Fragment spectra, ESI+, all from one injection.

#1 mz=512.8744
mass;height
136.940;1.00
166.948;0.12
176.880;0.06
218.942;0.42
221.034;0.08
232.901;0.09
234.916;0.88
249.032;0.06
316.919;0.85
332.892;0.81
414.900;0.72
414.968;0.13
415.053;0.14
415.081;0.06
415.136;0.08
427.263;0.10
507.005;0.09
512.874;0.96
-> Reads as inorganic or metal-containing ion. Retention 0.5 min.

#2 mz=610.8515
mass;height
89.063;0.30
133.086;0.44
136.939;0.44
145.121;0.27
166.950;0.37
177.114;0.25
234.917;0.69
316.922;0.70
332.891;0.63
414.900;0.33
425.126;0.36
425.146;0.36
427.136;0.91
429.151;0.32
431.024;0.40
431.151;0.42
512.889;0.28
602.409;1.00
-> Reads as inorganic or metal-containing ion. This scan alone may not settle the call. Retention 0.5 min.

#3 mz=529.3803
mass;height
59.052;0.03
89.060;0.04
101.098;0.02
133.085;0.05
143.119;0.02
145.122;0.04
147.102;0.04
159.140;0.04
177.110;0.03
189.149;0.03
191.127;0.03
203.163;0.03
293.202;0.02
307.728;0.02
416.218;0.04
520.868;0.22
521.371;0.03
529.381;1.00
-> Low-mass fragments fit 147.102 C7H15O3+, 143.119 C7H15N2O+, 89.060 C4H9O2+. Often a marker: 89.060 (polyethylene glycol unit); isomers are possible. Retention 0.5 min.

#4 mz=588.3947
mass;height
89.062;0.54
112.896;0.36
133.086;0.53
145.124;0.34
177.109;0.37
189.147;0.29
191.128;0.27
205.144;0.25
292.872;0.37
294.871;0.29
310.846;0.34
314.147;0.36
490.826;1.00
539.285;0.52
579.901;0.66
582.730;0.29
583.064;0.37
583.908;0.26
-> Tentative composition C27H58NO12+. Retention 0.4 min.

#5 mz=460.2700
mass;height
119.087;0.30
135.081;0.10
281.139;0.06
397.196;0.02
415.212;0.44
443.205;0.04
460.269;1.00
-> Tentative composition C26H38NO6+. Retention 0.6 min.
Fragment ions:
  460.269 precursor
  415.212 C24H31O6+ (loss of C2H7N)
  281.139 C15H21O5+
  135.081 C9H11O+

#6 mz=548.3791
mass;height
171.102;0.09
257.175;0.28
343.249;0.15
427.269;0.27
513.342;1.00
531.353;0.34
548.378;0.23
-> C28H54NO9+; most likely C28H50O9 as [M+NH4]+. No structure assigned. Retention 0.5 min.
Fragment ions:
  548.378 precursor
  531.353 C28H51O9+ (loss of NH3)
  513.342 C28H49O8+ (loss of H2O + NH3)
  343.249 C19H35O5+
  257.175 C14H25O4+
  171.102 C9H15O3+

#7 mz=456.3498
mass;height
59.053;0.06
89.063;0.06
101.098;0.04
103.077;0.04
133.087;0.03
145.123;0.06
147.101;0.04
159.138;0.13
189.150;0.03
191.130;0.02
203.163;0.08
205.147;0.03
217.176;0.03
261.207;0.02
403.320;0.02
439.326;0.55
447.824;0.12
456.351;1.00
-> Ranked ion formulas (unconfirmed): C26H50NO3S+ (score 0.50, explains 54%). Low-mass fragments fit 145.123 C8H17O2+, 133.087 C6H13O3+. Retention 0.6 min.

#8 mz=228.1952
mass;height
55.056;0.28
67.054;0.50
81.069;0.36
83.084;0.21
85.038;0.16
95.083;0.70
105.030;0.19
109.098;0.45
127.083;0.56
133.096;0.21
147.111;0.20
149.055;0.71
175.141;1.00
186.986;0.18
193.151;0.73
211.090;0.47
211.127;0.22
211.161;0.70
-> Low-mass fragments fit 67.054 C5H7+. Retention 0.2 min.

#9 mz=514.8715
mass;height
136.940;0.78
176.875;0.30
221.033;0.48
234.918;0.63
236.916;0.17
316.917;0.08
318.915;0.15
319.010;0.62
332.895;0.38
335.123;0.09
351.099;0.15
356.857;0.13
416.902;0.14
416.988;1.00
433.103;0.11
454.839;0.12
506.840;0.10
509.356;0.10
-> Reads as inorganic or metal-containing ion. Retention 0.5 min.

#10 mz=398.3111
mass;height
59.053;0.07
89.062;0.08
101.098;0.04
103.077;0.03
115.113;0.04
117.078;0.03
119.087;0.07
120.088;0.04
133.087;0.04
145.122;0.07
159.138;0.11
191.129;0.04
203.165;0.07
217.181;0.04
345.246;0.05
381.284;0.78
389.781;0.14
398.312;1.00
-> C19H44NO7+; most likely C19H40O7 as [M+NH4]+. No structure assigned. Retention 0.6 min.
Chance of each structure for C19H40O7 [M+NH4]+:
  CCCCOCCOCCOCCOCCOCCOCCOCCC, p=11%
  CCCCCCOCCOCCOCCOCCOCCOCCOC, p=9%
  something else, p=80%
Fragment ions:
  398.312 precursor
  381.284 C19H41O7+ (loss of NH3)
  217.181 C12H25O3+
  203.165 C11H23O3+
  191.129 C9H19O4+
  159.138 C9H19O2+
  145.122 C8H17O2+
  115.113 C7H15O+

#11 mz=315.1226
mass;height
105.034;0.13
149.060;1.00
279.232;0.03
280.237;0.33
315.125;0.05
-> Tentative composition C18H19O5+. This ion alone may not settle the call. Retention 0.7 min.
Fragment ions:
  315.125 precursor
  149.060 C9H9O2+
  105.034 C7H5O+

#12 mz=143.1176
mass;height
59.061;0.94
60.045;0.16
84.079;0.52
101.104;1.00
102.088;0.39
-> Ion formula C7H15N2O+; adduct and structure open. Retention 0.1 min.

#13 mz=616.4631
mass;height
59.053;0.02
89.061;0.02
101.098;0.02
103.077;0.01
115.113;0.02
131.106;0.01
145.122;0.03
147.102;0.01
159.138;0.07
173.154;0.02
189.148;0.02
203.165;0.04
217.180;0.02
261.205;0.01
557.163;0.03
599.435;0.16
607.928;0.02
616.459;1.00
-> Tentative composition C30H66NO11+. This spectrum alone may not be enough to confirm it. Retention 0.7 min.
Fragment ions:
  616.459 precursor
  599.435 C30H63O11+ (loss of NH3)
  261.205 C14H29O4+
  217.180 C12H25O3+
  203.165 C11H23O3+
  189.148 C10H21O3+
  173.154 C10H21O2+
  159.138 C9H19O2+
  147.102 C7H15O3+
  145.122 C8H17O2+
  131.106 C7H15O2+
  115.113 C7H15O+

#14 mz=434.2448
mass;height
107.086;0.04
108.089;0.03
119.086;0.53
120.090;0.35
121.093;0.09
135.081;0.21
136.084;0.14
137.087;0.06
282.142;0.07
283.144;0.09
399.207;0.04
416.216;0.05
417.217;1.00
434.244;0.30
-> Ranked ion formulas (unconfirmed): C26H32N3O3+ (score 0.40, explains 73%). Low-mass fragments fit 135.081 C9H11O+, 119.086 C9H11+. Retention 0.6 min.

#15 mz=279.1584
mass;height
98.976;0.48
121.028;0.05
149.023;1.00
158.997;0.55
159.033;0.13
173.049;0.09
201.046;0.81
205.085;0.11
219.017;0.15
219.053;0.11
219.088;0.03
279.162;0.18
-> Reads as calcium adduct ion (CaC10H27N2O4+). Retention 0.1 min.

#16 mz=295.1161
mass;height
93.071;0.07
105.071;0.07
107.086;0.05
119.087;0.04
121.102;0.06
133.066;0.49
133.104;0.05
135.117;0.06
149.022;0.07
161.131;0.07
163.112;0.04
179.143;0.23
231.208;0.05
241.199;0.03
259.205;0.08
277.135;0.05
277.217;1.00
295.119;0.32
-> Low-mass fragments fit 135.117 C10H15+, 121.102 C9H13+, 107.086 C8H11+, 105.071 C8H9+, 93.071 C7H9+. Retention 0.6 min.

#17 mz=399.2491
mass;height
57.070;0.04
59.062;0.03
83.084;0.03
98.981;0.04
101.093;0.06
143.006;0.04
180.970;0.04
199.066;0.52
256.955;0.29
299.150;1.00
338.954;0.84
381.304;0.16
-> Ion formula C18H40O7P+; adduct and structure open. This scan alone may not settle the call. Retention 0.2 min.

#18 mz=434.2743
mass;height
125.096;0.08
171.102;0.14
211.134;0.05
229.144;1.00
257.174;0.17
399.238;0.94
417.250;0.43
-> C21H40NO8+; most likely C21H36O8 as [M+NH4]+. No structure assigned. Class: Fatty Acyls. Retention 0.4 min.
Chance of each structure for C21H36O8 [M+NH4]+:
  9-[2-(8-carboxyoctanoyloxy)propoxy]-9-oxononanoic acid, CC(COC(=O)CCCCCCCC(=O)O)OC(=O)CCCCCCCC(=O)O, p=7%
  CC(C)(COC(=O)CCCCCCCC(=O)O)COC(=O)CCCCCC(=O)O (in silico), p=5%
  something else, p=88%
Fragment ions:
  417.250 C21H37O8+ (loss of NH3)
  399.238 C21H35O7+ (loss of H2O + NH3)
  257.174 C14H25O4+
  229.144 C12H21O4+
  211.134 C12H19O3+
  171.102 C9H15O3+
  125.096 C8H13O+

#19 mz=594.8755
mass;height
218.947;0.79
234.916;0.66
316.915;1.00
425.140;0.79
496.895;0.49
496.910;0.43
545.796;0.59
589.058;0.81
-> Reads as inorganic or metal-containing ion. This scan alone may not settle the call. Retention 0.5 min.

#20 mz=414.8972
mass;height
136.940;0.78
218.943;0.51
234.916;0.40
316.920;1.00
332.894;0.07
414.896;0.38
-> Reads as inorganic or metal-containing ion. Retention 0.4 min.

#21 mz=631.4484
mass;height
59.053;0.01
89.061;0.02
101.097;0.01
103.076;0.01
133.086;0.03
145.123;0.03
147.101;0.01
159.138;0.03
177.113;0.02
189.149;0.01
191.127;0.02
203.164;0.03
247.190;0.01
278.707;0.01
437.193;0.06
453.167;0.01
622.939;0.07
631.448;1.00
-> Low-mass fragments fit 145.123 C8H17O2+, 103.076 C5H11O2+, 101.097 C6H13O+. Retention 0.5 min.

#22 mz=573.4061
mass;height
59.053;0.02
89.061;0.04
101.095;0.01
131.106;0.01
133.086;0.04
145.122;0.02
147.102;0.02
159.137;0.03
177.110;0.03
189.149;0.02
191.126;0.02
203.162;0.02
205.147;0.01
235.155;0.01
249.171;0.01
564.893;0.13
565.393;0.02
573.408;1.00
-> Low-mass fragments fit 147.102 C7H15O3+, 133.086 C6H13O3+. Often a marker: 133.086 (polyethylene glycol unit); isomers are possible. Retention 0.5 min.

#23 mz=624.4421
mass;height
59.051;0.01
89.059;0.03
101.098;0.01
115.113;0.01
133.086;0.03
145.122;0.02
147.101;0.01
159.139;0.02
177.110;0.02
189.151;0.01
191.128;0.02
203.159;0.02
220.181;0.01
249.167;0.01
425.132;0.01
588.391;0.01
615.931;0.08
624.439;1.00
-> Low-mass fragments fit 159.139 C9H19O2+, 115.113 C7H15O+, 89.059 C4H9O2+. Often a marker: 89.059 (polyethylene glycol unit); isomers are possible. Retention 0.5 min.

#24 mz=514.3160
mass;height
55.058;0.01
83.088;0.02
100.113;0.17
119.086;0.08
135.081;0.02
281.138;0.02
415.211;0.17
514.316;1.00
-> Low-mass fragments fit 135.081 C9H11O+, 119.086 C9H11+. Retention 0.5 min.

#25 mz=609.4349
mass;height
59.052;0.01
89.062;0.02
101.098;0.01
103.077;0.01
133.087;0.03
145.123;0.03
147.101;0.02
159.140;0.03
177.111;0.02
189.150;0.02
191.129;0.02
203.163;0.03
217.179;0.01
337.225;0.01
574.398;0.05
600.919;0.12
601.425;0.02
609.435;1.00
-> Neutral losses: H2O + NH3 to 574.398. Low-mass fragments fit 145.123 C8H17O2+, 133.087 C6H13O3+. Often a marker: 133.087 (polyethylene glycol unit); isomers are possible. Retention 0.7 min.

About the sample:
Species: Homo sapiens
Method: positive mode
Material: postmortem serum
Clinical group: Sudden Infant Death Syndrome
Study: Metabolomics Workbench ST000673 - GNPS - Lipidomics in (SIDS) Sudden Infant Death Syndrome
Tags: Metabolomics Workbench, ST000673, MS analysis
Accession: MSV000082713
